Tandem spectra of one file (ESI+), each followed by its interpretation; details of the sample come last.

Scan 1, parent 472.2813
**major (>50%)** 472.2787
**moderate (15-50%)** 206.1199, 236.1319
**minor (<15%)** 137.0648, 205.1378, 455.2544 [C26H35N2O5+ loss of NH3], 308.2104 [C20H26N3+], 307.2112, 207.1126 [C11H15N2O2+], 294.2141, 324.2319 [C22H30NO+], 456.1944, 277.1949 [C21H25+], 306.2207 [C22H28N+], 97.9935, 419.9129, 403.0242, 130.0749, 253.1521, 401.2044 [C22H29N2O5+ loss of C4H9N], 462.1858, 110.0760, 147.0493, 393.0027, 403.2115, 450.1443, 470.2763, 373.2195
Annotation?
Ion formula probably C26H38N3O5+. A better scan would help confirm this. RT 2.7 min.

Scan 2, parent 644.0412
**major (>50%)** 602.0182 [C23H18BrClN7O6+ loss of CH2N2], 640.9919, 493.9834
**moderate (15-50%)** 326.1816, 342.9213, 335.2516, 491.0005, 593.0419, 246.9292, 199.1115 [C14H15O+], 255.0827, 213.0567, 423.9366, 331.3715, 540.9180, 187.0361, 285.0273, 345.1534, 640.2534, 340.3206, 455.9984, 532.4396, 641.5671, 479.1223, 573.1916, 623.0200, 84.0475, 297.1028
What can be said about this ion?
Ion formula probably C24H20BrClN9O6+. RT 3.1 min.

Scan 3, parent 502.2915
**major (>50%)** 502.2897 [precursor]
**moderate (15-50%)** 236.1308, 137.0651
**minor (<15%)** 307.2007 [C17H27N2O3+], 237.1389 [C16H17N2+], 500.2807, 376.4344, 331.2163, 499.2397, 500.2314, 243.0629 [C9H11N2O6+], 486.1942, 486.2647, 405.1971, 420.5143, 485.2608, 324.2296 [C17H30N3O3+], 375.0958, 177.0540 [C10H9O3+], 499.2017, 84.9654, 120.0938, 265.0777, 330.0764, 359.9785, 405.9260, 418.0133, 500.7440
What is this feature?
Ion formula probably C27H40N3O6+. A better scan would help confirm this. RT 2.7 min.

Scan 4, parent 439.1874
**major (>50%)** 439.1868 [precursor]
**moderate (15-50%)** 323.0916 [C19H15O5+], 256.0605 [C14H10NO4+], 422.1647, 202.0581, 201.0547 [C12H9O3+]
**minor (<15%)** 234.0703, 423.1646, 298.1046, 241.0352, 147.0489, 191.0746, 265.0907, 297.1110 [C18H17O4+], 425.2525, 237.0924 [C16H13O2+], 257.0647, 423.1372, 206.1237, 317.1390 [C18H21O5+], 112.9965, 131.0095 [C3H3N2O4+], 299.1180, 263.0767, 291.0575, 213.0453, 417.3225, 430.2018
Annotation?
Ion formula probably C24H27N2O6+. A better scan would help confirm this. RT 2.7 min.

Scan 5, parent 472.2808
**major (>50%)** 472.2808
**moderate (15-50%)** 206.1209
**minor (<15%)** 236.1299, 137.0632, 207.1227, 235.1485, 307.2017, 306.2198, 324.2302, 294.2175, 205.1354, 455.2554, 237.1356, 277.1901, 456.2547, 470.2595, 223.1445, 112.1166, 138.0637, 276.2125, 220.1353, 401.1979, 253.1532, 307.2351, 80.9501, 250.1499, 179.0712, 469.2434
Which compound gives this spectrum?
Ion formula probably C26H38N3O5+. RT 2.7 min.

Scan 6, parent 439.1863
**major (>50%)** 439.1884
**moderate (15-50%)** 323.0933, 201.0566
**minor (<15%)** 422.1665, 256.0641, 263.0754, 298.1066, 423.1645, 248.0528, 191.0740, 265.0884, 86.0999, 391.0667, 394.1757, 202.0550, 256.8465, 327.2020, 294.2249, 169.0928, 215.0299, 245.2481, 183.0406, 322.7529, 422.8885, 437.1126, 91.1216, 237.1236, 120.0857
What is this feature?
Ion formula probably C24H27N2O6+. A better scan would help confirm this. RT 2.7 min.

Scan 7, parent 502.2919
**major (>50%)** 502.2928 [precursor]
**moderate (15-50%)** 236.1298 [C13H18NO3+]
**minor (<15%)** 307.2038, 137.0620, 235.1494 [C18H19+], 486.2615 [C26H36N3O6+ loss of CH4], 237.1358, 250.1482, 179.0760, 361.1044, 253.1557 [C13H21N2O3+], 485.2537, 306.2183 [C17H28N3O2+], 323.1269, 325.2252, 372.2264 [C21H30N3O3+], 235.9604, 482.9371, 119.0895, 236.0673 [C10H10N3O4+], 320.9439, 344.8916, 451.7751, 460.4980, 500.2820, 310.3018, 340.6539, 415.4040
Annotation?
Ion formula probably C27H40N3O6+. A better scan would help confirm this. RT 2.7 min.

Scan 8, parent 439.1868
**major (>50%)** 439.1897 [precursor], 201.0588, 323.0925 [C19H15O5+]
**moderate (15-50%)** 256.0602 [C14H10NO4+], 291.0691, 422.1635 [C24H24NO6+ loss of NH3], 220.0537
**minor (<15%)** 137.0607 [C8H9O2+], 323.0565 [C18H11O6+], 423.1646, 422.1263, 351.0920, 308.0679, 225.9895, 298.1053 [C17H16NO4+], 324.0906, 176.9395, 166.0876 [C9H12NO2+], 110.0247 [C5H4NO2+], 205.0700 [C8H13O6+], 206.1184 [C12H16NO2+], 207.0392 [C9H7N2O4+], 297.0943, 291.1900, 370.2072, 147.0493, 395.1556, 202.0789
What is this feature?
Ion formula probably C24H27N2O6+. A better scan would help confirm this. RT 2.7 min.

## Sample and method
Species: Homo sapiens
Instrument: impact
Material: feces
Extract: ethanol-water (9:1)
Time: day 18
Method: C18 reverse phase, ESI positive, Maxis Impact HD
Clinical group: healthy
Dataset: Malawi Legume Study
